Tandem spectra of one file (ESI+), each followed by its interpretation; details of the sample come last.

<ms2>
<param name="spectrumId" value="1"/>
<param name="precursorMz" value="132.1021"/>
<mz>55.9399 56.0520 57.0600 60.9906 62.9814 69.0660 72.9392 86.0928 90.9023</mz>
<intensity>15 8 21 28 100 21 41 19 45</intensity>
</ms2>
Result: The ion is C6H14NO2+. This scan alone may not settle the call. Much of the strong signal is not assigned to this ion. Observed at 8.3 min.

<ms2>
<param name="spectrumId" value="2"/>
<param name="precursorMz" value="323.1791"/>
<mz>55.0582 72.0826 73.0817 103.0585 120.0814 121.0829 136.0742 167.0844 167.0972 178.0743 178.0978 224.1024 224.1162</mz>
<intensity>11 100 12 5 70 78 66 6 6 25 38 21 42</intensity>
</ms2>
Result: The ion is C16H24N3O4+. Likely class: Polypeptides. The selected precursor is its M+1 isotope peak. Observed at 8.3 min.

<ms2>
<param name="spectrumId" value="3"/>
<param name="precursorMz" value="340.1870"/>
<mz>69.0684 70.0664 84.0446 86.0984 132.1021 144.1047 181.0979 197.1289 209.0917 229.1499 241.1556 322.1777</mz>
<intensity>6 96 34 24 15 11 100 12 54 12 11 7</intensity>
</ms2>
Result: Assigned ions: 209.0917 C10H13N2O3+, 181.0979 C9H13N2O2+, 84.0446 C4H6NO+, 70.0664 C4H8N+. Tentatively CCC(C)C(NC(=O)C1CCC(=O)N1)C(=O)N1CCCC1C(=O)O or a related isomer (C16H25N3O5, [M+H]+). Observed at 8.3 min.
Structure candidates for C16H25N3O5 [M+H]+, most likely first: 6% CCC(C)C(NC(=O)C1CCC(=O)N1)C(=O)N1CCCC1C(=O)O | 3% CC(C)CC(NC(=O)C1CCCN1C(=O)C1CCC(=O)N1)C(=O)O (in silico) | 3% CCC(C)C(NC(=O)C1CCCN1C(=O)C1CCC(=O)N1)C(=O)O (in silico) | 88% none of these

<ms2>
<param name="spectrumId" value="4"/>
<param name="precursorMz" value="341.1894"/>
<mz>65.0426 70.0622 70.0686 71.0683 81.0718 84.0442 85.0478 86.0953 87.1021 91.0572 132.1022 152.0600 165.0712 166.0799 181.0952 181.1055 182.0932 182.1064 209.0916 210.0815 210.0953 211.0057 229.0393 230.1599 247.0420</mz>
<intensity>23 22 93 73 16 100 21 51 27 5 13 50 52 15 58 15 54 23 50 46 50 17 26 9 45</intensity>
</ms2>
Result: The ion is C16H26N3O5+. The selected precursor is its M+1 isotope peak. Observed at 8.3 min.

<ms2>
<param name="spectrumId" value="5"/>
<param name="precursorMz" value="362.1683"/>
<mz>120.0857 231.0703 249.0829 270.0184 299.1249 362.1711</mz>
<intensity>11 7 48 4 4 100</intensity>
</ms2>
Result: The ion is C16H25N3NaO5+. Another ion of the same compound would help confirm this. Observed at 8.3 min.

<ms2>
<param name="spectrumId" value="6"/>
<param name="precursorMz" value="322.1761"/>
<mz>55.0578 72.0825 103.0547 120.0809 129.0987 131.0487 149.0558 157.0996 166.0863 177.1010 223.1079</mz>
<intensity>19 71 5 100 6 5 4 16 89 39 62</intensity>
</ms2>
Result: Likely Val-Gly-Phe, CC(C)C(N)C(=O)NCC(=O)NC(Cc1ccccc1)C(=O)O or a close isomer (C16H23N3O4, [M+H]+). Observed at 8.3 min.
Structure candidates for C16H23N3O4 [M+H]+, most likely first: 71% Val-Gly-Phe, CC(C)C(N)C(=O)NCC(=O)NC(Cc1ccccc1)C(=O)O | 29% none of these

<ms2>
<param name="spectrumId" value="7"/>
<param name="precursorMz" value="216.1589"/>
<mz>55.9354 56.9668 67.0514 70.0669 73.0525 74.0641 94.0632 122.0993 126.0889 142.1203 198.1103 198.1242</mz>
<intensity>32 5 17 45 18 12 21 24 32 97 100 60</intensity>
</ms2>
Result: Likely formula C11H21NO3 ([M+H]+, ion C11H22NO3+). Much of the strong signal is not assigned to this ion. Observed at 8.4 min.

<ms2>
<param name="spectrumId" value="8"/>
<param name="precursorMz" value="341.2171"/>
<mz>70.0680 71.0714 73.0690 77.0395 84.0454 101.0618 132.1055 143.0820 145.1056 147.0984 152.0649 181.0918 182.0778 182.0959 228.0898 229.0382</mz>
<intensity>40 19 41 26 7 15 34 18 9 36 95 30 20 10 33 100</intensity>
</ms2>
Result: By mass alone: 84.0454 C4H6NO+, 77.0395 C6H5+. Observed at 8.4 min.

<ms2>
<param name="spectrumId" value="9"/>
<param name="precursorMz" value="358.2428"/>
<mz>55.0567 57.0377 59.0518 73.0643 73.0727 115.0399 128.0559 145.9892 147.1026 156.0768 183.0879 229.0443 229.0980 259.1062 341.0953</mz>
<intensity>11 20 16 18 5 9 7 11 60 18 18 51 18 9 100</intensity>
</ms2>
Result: By mass alone: 147.1026 C7H15O3+, 115.0399 C5H7O3+. Observed at 8.4 min.

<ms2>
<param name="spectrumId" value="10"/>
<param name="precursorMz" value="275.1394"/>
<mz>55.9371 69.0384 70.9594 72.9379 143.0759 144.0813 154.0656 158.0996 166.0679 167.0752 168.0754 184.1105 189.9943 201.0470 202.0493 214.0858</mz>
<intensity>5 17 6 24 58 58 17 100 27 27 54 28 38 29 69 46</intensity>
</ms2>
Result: Main product ions: 202.0493 C11H8NO3+, 144.0813 C10H10N+. Likely formula C15H18N2O3 ([M+H]+, ion C15H19N2O3+). Much of the strong signal is not assigned to this ion. Observed at 8.4 min.

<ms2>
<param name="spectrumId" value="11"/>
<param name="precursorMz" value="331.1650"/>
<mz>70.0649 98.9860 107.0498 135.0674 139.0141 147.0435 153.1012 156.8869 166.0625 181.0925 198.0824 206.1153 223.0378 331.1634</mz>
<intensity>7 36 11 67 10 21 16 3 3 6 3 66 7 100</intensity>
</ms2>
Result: Ion formula probably C18H23N2O4+. Observed at 8.4 min.

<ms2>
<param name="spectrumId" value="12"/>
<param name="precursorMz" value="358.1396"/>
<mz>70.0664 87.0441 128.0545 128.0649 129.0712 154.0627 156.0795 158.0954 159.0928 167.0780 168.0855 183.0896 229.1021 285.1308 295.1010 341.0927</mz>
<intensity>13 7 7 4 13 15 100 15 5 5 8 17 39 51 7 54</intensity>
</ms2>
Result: By mass alone: 129.0712 C10H9+, 87.0441 C4H7O2+, 70.0664 C4H8N+. Observed at 8.5 min.

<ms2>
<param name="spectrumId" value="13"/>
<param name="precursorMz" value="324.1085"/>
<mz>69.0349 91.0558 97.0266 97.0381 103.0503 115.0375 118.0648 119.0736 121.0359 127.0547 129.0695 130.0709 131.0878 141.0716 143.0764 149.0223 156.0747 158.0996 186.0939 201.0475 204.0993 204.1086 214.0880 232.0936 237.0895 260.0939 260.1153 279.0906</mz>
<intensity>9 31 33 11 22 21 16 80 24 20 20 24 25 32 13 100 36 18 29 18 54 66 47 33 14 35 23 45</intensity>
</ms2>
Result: Neutral losses: CH2O2 + H2O to 260.0939. By mass alone: 127.0547 C10H7+. Observed at 8.5 min.

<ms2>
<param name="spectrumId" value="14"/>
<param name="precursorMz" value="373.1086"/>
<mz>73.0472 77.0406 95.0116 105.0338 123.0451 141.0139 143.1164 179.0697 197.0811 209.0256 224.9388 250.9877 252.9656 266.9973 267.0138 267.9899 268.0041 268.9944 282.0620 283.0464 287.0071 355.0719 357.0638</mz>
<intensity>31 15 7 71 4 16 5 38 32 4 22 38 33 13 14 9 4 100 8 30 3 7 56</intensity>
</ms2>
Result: Ion formula probably C20H18FO6+. Much of the strong signal is not assigned to this ion. Observed at 8.5 min.

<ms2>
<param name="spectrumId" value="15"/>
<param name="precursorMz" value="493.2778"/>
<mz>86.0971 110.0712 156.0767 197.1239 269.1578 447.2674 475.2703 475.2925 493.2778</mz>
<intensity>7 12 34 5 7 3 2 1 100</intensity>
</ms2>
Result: Ion formula probably C23H37N6O6+. Observed at 8.5 min.

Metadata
Source given for the study: vinegar
Instrument: Agilent 5977B,  TripleTOF5600
Material: commercial vinegar
Title: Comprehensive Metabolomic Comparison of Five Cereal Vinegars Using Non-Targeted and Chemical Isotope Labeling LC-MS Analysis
